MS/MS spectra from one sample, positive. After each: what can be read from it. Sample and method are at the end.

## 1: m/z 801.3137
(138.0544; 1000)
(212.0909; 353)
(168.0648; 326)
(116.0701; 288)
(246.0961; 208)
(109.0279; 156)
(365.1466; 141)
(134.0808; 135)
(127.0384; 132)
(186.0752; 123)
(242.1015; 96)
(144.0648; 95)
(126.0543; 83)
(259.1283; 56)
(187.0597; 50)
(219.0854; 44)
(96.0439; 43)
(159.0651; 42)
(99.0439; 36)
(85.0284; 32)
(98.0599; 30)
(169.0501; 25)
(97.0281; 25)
Best ion formula, uncertain: C32H53N2O21+. RT = 2.9 min.
Peak formulas, by exact mass: m/z 96.0439 C5H6NO+; m/z 109.0279 C6H5O2+; m/z 116.0701 C5H10NO2+; m/z 126.0543 C6H8NO2+; m/z 127.0384 C6H7O3+; m/z 134.0808 C5H12NO3+; m/z 138.0544 C7H8NO2+; m/z 144.0648 C6H10NO3+; m/z 159.0651 C7H11O4+; m/z 168.0648 C8H10NO3+; m/z 186.0752 C8H12NO4+; m/z 187.0597 C8H11O5+; m/z 212.0909 C10H14NO4+; m/z 219.0854 C9H15O6+; m/z 242.1015 C11H16NO5+; m/z 246.0961 C10H16NO6+; m/z 259.1283 C11H19N2O5+; m/z 365.1466 C18H23NO7+•

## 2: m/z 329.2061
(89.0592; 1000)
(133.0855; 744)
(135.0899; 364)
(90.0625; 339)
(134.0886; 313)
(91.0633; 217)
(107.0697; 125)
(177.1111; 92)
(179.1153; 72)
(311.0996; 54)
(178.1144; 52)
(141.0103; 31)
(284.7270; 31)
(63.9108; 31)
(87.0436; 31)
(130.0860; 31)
Small ions: 107.0697 C4H11O3+, 89.0592 C4H9O2+. No formula scored well. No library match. RT = 2.9 min

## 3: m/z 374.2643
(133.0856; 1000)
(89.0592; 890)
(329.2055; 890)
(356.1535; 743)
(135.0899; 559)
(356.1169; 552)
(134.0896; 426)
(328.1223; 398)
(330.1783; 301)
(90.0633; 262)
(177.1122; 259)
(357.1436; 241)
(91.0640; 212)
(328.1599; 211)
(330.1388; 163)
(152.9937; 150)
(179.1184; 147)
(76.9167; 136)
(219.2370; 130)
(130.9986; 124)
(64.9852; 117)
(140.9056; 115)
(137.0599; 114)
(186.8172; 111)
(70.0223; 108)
Best ion formula, uncertain: C18H36N3O5+. This ion alone may not settle the call. RT = 3.0 min

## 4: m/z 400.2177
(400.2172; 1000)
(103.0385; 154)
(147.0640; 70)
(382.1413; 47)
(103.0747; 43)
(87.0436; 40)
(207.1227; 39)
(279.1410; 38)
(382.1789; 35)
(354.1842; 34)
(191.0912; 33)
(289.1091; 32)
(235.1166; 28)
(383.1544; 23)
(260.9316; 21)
C16H34NO10+; most likely C16H30O10 as [M+NH4]+. No structure assigned. Class: Carboxylic acids and derivatives. RT = 3.1 min.
Peak formulas, by exact mass: m/z 87.0436 C4H7O2+; m/z 103.0385 C4H7O3+; m/z 103.0747 C5H11O2+; m/z 147.0640 C6H11O4+; m/z 191.0912 C8H15O5+; m/z 207.1227 C9H19O5+; m/z 235.1166 C10H19O6+; m/z 400.2172 precursor
Possible structures for C16H30O10 [M+NH4]+ (probability): CCOC(=O)COCCOCCOCCOCCOCCOCC(=O)O (in silico), p=13%; COC(=O)CCOCCOCCOCCOCCOCCOCC(=O)O, p=9%; none of these, p=78%

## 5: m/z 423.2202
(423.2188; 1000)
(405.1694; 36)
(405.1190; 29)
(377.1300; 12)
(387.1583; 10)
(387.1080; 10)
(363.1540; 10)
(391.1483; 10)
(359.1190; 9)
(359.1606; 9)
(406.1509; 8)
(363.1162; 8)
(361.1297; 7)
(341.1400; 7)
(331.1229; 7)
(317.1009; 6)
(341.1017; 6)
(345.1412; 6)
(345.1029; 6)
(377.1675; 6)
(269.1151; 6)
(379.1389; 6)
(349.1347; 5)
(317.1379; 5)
Composition C17H36NaO10+; not identified further. This ion alone may not settle the call. RT = 3.1 min

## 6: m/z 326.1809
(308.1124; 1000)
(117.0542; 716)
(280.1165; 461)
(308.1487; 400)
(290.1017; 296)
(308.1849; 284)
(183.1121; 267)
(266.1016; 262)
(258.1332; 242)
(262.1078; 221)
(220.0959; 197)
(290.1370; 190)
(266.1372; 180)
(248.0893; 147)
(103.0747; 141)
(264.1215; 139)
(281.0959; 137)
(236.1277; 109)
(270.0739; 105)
Small ions: 117.0542 C5H9O3+, 103.0747 C5H11O2+. No formula scored well. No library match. RT = 3.1 min

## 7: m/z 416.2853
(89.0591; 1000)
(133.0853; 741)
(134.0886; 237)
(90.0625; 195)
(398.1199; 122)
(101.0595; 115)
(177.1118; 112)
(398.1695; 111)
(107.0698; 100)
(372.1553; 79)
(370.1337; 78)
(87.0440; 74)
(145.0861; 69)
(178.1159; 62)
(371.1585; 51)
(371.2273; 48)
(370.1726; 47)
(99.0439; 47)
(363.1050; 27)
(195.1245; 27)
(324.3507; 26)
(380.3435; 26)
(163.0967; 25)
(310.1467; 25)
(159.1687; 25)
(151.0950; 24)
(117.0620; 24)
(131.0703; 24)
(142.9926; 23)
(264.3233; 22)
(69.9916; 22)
C18H42NO9+; most likely C18H38O9 as [M+NH4]+. No structure assigned. Class: Organooxygen compounds. RT = 3.1 min.
Peak formulas, by exact mass: m/z 87.0440 C4H7O2+; m/z 89.0591 C4H9O2+; m/z 99.0439 C5H7O2+; m/z 101.0595 C5H9O2+; m/z 107.0698 C4H11O3+; m/z 145.0861 C7H13O3+; m/z 177.1118 C8H17O4+; m/z 371.2273 C16H35O9+ loss of C2H7N
Possible structures for C18H38O9 [M+NH4]+ (probability): 3,6,9,12,15,18,21,24-octaoxahexacosan-1-ol, CCOCCOCCOCCOCCOCCOCCOCCOCCO, p=48%; OCCOCCOCCOCCCCOCCOCCOCCOCCO, p=6%; none of these, p=46%

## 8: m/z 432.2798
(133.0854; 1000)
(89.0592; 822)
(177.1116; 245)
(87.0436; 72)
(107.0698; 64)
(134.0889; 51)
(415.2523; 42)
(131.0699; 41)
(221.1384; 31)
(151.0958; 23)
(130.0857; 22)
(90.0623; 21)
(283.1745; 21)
[M+NH4]+ of C18H38O10, probably Nonaethylene glycol, OCCOCCOCCOCCOCCOCCOCCOCCOCCO. Class: Organooxygen compounds. RT = 3.1 min.
Peak formulas, by exact mass: m/z 87.0436 C4H7O2+; m/z 89.0592 C4H9O2+ (*CCOCCO); m/z 107.0698 C4H11O3+ (*OCCOCCO); m/z 131.0699 C6H11O3+; m/z 177.1116 C8H17O4+ (*CCOCCOCCOCCO); m/z 415.2523 C18H39O10+ loss of NH3
Possible structures for C18H38O10 [M+NH4]+ (probability): Nonaethylene glycol, OCCOCCOCCOCCOCCOCCOCCOCCOCCO, p=87%; none of these, p=13%

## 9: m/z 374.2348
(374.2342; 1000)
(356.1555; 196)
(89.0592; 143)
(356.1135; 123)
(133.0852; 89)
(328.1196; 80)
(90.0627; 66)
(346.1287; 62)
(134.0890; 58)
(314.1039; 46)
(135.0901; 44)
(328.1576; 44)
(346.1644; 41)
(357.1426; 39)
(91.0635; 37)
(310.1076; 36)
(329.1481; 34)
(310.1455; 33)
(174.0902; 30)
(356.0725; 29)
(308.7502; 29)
Small ions: 89.0592 C4H9O2+. No formula scored well. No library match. RT = 3.3 min

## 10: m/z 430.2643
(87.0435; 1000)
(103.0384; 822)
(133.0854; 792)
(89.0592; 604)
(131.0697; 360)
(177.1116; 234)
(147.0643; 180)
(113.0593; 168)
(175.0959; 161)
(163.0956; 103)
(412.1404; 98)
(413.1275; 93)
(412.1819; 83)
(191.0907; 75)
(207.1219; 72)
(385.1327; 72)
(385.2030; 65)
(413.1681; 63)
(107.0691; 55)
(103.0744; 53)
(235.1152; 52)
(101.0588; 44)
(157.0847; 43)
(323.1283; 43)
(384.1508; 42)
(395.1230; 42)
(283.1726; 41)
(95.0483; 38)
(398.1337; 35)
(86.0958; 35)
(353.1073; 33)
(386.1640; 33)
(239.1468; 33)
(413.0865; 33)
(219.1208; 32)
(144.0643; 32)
[M+NH4]+ of C18H36O10; best candidate, uncertain: CCOC(=O)COCCOCCOCCOCCOCCOCCOCCO. Class: Carboxylic acids and derivatives. RT = 3.3 min.
Peak formulas, by exact mass: m/z 87.0435 C4H7O2+; m/z 89.0592 C4H9O2+; m/z 101.0588 C5H9O2+; m/z 103.0384 C4H7O3+; m/z 103.0744 C5H11O2+; m/z 107.0691 C4H11O3+; m/z 113.0593 C6H9O2+; m/z 131.0697 C6H11O3+; m/z 147.0643 C6H11O4+; m/z 157.0847 C8H13O3+; m/z 163.0956 C7H15O4+; m/z 175.0959 C8H15O4+; m/z 177.1116 C8H17O4+; m/z 191.0907 C8H15O5+; m/z 207.1219 C9H19O5+
Possible structures for C18H36O10 [M+NH4]+ (probability): CCOC(=O)COCCOCCOCCOCCOCCOCCOCCO, p=67%; COC(=O)CCOCCOCCOCCOCCOCCOCCOCCO, p=5%; none of these, p=28%

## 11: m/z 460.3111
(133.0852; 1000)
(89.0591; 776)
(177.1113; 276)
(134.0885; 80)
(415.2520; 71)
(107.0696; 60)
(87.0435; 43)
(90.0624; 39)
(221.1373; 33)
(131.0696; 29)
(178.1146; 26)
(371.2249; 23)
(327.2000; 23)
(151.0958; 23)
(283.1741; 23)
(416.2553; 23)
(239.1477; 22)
[M+NH4]+ of C20H42O10; best candidate, uncertain: PEG-10EO, CCOCCOCCOCCOCCOCCOCCOCCOCCOCCO. Class: Organooxygen compounds. RT = 3.4 min.
Peak formulas, by exact mass: m/z 87.0435 C4H7O2+; m/z 89.0591 C4H9O2+; m/z 107.0696 C4H11O3+; m/z 177.1113 C8H17O4+; m/z 415.2520 C18H39O10+ loss of C2H7N
Possible structures for C20H42O10 [M+NH4]+ (probability): PEG-10EO, CCOCCOCCOCCOCCOCCOCCOCCOCCOCCO, p=55%; none of these, p=45%

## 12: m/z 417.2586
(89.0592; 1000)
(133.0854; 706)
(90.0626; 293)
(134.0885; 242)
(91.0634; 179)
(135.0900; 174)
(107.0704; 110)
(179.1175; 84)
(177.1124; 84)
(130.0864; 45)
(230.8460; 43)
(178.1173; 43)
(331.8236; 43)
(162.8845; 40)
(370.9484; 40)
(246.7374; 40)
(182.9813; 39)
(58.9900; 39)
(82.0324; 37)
[M+H]+ of C18H38O10, probably Nonaethylene glycol, OCCOCCOCCOCCOCCOCCOCCOCCOCCO. Class: Organooxygen compounds. The selected precursor is its M+2 isotope peak. RT = 3.5 min

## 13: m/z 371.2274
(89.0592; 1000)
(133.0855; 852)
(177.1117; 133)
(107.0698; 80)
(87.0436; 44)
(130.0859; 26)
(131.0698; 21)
[M+H]+ of C16H34O9; best candidate, uncertain: Octaethylene glycol, OCCOCCOCCOCCOCCOCCOCCOCCO. Class: Organooxygen compounds. RT = 3.5 min.
Peak formulas, by exact mass: m/z 87.0436 C4H7O2+; m/z 89.0592 C4H9O2+; m/z 107.0698 C4H11O3+; m/z 177.1117 C8H17O4+
Possible structures for C16H34O9 [M+H]+ (probability): Octaethylene glycol, OCCOCCOCCOCCOCCOCCOCCOCCO, p=57%; none of these, p=43%

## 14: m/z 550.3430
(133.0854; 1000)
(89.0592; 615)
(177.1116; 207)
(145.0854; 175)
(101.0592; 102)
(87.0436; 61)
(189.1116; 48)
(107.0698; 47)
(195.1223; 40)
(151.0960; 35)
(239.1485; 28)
[M+NH4]+ of C23H48O13; a weak lead is OCCOCCOCCOCC(COCCOCCO)(COCCOCCO)COCCOCCO or something close to it. RT = 3.6 min.
Peak formulas, by exact mass: m/z 87.0436 C4H7O2+; m/z 89.0592 C4H9O2+; m/z 101.0592 C5H9O2+; m/z 107.0698 C4H11O3+; m/z 145.0854 C7H13O3+; m/z 177.1116 C8H17O4+; m/z 189.1116 C9H17O4+

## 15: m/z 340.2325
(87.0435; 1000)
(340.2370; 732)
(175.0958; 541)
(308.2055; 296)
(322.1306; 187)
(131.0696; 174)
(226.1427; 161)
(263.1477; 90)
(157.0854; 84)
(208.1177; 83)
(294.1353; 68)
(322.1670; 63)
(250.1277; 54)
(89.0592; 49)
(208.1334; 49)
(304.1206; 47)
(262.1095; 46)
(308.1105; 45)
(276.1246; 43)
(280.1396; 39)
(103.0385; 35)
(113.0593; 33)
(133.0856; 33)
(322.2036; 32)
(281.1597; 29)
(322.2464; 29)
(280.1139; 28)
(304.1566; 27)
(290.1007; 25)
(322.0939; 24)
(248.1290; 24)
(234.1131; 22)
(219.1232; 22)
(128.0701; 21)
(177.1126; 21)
Mass differences fit CH4O to 308.2055. Small ions: 131.0696 C6H11O3+, 87.0435 C4H7O2+. Candidate ion formulas, none certain: C15H34NO7+, score 0.40. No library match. RT = 3.6 min

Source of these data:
Source given for the study: environmental samples
Acquired on: LTQ Orbitrap Elite
Material: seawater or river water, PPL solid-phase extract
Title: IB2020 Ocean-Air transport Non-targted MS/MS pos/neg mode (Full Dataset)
